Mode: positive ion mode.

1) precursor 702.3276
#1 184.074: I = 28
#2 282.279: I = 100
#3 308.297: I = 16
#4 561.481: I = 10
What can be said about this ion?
Best ion formula, uncertain: C41H44N5O6+. It comes off at 5.8 min.

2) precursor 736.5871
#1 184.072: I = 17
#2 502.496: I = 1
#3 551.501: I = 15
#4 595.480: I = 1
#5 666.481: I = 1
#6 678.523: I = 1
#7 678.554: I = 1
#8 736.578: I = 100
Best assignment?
Candidate ion formulas, none certain: C47H78NO5+ (87% of fragment height). It comes off at 5.7 min.

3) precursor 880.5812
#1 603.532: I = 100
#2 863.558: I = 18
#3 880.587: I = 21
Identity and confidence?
A weak lead: PI 36:3, C45H81O13P, [M+NH4]+. What was isolated is the M+2 isotope of that ion. Confidence 0.52. It comes off at 5.8 min.

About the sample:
Source: Homo sapiens
Study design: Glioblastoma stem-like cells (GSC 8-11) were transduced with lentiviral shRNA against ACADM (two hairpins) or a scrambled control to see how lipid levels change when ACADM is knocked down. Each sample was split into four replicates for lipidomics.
Strain: GSC 8-11
Genotype: ACADM knockdown (shACADM4)
Material: cultured cells
Dataset: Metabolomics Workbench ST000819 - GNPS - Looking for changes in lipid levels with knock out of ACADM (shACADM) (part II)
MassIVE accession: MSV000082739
